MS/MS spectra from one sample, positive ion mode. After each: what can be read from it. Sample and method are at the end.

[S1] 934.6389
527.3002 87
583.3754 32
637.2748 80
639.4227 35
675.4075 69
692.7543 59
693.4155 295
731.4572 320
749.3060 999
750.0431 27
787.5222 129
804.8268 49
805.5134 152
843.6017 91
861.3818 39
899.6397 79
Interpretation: Best ion formula, uncertain: C56H88NO10+. This scan alone may not settle the call. Some main peaks are unassigned, so the spectrum may be mixed. It comes off at 13.1 min.

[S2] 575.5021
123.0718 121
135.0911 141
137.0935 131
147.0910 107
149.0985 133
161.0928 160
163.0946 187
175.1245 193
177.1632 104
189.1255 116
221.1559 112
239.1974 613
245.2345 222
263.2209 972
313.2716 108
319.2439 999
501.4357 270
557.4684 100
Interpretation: Best ion formula, uncertain: C37H67O4+. This scan alone may not settle the call. Some main peaks are unassigned, so the spectrum may be mixed. It comes off at 15.0 min.

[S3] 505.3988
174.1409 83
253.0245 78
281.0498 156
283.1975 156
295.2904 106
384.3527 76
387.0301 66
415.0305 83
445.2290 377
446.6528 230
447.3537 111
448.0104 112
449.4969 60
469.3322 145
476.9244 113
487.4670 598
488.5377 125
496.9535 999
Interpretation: Best ion formula, uncertain: C30H53N2O4+. This scan alone may not settle the call. Some main peaks are unassigned, so the spectrum may be mixed. It comes off at 15.0 min.

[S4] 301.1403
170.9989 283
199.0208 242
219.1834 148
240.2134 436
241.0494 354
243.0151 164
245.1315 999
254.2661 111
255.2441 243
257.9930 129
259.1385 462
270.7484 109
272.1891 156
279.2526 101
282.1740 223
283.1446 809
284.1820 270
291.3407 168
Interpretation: Best ion formula, uncertain: C16H22NaO4+. This scan alone may not settle the call. It comes off at 15.3 min.

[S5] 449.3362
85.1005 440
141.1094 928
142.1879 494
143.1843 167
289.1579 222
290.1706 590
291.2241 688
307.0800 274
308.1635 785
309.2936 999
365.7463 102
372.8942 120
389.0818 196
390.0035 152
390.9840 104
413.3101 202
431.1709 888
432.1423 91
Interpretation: Best ion formula, uncertain: C26H45N2O4+. This scan alone may not settle the call. Some main peaks are unassigned, so the spectrum may be mixed. It comes off at 14.5 min.

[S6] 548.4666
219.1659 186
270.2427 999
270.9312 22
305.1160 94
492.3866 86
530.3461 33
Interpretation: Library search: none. Formula candidates: C34H62NO4+ (41% of fragment height). It comes off at 14.6 min.

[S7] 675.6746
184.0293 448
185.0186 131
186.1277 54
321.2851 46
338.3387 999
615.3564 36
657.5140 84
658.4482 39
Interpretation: Best ion formula, uncertain: C44H87N2O2+. This ion alone may not settle the call. It comes off at 13.8 min.

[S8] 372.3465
129.0909 307 C7H13O2+
270.2789 237 C17H36NO+ (C5H10O2 lost)
316.3210 13 C19H42NO2+ (C3H4O lost)
372.3467 999 C22H46NO3+ (precursor)
Interpretation: Best ion formula, uncertain: C22H46NO3+. This scan alone may not settle the call. Estimated probability 0.79. It comes off at 12.0 min.

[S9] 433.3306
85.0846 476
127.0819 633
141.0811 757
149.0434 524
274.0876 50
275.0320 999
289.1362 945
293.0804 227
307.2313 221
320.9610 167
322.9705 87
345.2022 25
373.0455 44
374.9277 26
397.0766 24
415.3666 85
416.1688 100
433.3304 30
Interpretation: Best ion formula, uncertain: C27H45O4+. This scan alone may not settle the call. Some main peaks are unassigned, so the spectrum may be mixed. It comes off at 15.3 min.

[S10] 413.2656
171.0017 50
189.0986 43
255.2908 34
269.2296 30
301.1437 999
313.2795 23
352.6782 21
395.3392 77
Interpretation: Composition C24H38NaO4+; not identified further. This scan alone may not settle the call. It comes off at 13.5 min.

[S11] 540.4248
169.0864 32 C9H13O3+
197.0813 68 C10H13O4+
241.1077 14
270.2795 709 C17H36NO+
271.2828 98
288.2902 26
297.1703 90 C16H25O5+
540.4266 999 C31H58NO6+ (precursor)
Interpretation: Best ion formula, uncertain: C31H58NO6+. This scan alone may not settle the call. Estimated probability 0.80. It comes off at 12.9 min.

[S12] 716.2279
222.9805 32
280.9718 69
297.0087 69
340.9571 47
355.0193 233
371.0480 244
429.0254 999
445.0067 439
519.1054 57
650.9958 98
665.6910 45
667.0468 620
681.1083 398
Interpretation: Reads as siloxane background ion. This scan alone may not settle the call. Estimated probability 0.93. It comes off at 15.0 min.

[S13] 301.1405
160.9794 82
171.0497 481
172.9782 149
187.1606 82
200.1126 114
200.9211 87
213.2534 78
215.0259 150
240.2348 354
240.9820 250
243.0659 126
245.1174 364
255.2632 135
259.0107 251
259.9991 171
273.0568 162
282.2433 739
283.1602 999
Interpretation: Best ion formula, uncertain: C16H22NaO4+. This scan alone may not settle the call. It comes off at 14.8 min.

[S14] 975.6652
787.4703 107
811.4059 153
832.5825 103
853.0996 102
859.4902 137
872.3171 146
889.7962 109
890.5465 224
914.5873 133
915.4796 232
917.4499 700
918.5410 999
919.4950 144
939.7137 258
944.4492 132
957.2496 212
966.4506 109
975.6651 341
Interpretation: Best ion formula, uncertain: C58H91N2O10+. This ion alone may not settle the call. Some main peaks are unassigned, so the spectrum may be mixed. It comes off at 13.1 min.

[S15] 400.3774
129.0910 289 C7H13O2+
298.3105 305 C19H40NO+ (C5H10O2 lost)
400.3785 999 C24H50NO3+ (precursor)
Interpretation: Best ion formula, uncertain: C24H50NO3+. Estimated probability 0.74. It comes off at 13.8 min.

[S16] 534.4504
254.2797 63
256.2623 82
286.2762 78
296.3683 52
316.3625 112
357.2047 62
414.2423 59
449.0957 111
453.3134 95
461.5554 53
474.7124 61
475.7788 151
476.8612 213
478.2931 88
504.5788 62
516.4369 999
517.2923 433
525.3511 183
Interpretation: Best ion formula, uncertain: C33H60NO4+. It comes off at 15.5 min.

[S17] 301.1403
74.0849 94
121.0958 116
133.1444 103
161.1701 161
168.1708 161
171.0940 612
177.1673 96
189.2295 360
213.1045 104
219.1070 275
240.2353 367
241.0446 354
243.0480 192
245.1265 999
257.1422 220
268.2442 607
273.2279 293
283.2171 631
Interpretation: Composition C16H22NaO4+; not identified further. This scan alone may not settle the call. It comes off at 11.9 min.

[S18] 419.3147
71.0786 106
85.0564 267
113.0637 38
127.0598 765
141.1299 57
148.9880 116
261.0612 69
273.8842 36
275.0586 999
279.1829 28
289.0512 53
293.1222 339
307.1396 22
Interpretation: Best ion formula, uncertain: C26H43O4+. This scan alone may not settle the call. Some main peaks are unassigned, so the spectrum may be mixed. It comes off at 13.3 min.

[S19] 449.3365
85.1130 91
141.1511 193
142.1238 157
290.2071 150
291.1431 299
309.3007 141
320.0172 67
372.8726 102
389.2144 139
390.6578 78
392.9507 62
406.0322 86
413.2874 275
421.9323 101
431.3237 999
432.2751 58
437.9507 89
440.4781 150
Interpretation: Best ion formula, uncertain: C26H45N2O4+. It comes off at 13.5 min.

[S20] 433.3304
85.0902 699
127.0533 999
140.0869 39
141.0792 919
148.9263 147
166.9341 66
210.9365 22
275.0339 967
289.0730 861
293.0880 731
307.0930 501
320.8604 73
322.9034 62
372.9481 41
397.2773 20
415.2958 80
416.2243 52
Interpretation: Best ion formula, uncertain: C27H45O4+. This scan alone may not settle the call. Some main peaks are unassigned, so the spectrum may be mixed. It comes off at 13.9 min.

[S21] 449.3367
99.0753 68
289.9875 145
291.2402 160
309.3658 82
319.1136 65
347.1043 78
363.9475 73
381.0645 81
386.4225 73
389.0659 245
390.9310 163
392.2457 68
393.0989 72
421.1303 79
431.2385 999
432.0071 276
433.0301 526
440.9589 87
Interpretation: Best ion formula, uncertain: C26H45N2O4+. This scan alone may not settle the call. Some main peaks are unassigned, so the spectrum may be mixed. It comes off at 13.0 min.

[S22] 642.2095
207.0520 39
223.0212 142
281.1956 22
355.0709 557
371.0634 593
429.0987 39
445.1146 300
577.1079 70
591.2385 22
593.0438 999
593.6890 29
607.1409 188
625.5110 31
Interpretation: Reads as siloxane background ion. This scan alone may not settle the call. Estimated probability 0.93. It comes off at 12.9 min.

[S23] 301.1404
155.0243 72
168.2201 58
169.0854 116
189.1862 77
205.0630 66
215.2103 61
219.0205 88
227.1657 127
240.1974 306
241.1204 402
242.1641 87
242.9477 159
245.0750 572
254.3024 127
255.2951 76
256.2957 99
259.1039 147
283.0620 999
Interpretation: Best ion formula, uncertain: C16H22NaO4+. It comes off at 13.3 min.

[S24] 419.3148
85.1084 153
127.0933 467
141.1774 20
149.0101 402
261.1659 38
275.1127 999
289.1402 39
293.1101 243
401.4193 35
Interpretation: Best ion formula, uncertain: C26H43O4+. This scan alone may not settle the call. Some main peaks are unassigned, so the spectrum may be mixed. It comes off at 14.1 min.

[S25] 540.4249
169.1076 27
270.2226 999 C19H28N+
271.2493 28
288.3443 65
297.2246 80
327.2869 72
419.4797 53
420.4766 32
455.1200 31
480.4196 20
482.1593 23
494.5143 87
512.3488 31
521.4483 43
522.3539 168
523.4108 175
Interpretation: Best ion formula, uncertain: C31H58NO6+. This scan alone may not settle the call. Estimated probability 0.81. It comes off at 12.5 min.

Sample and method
Organism or sample type: Homo sapiens
Material: plasma
Method: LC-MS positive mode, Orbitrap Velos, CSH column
Extract: modified Folch chloroform/methanol
Study: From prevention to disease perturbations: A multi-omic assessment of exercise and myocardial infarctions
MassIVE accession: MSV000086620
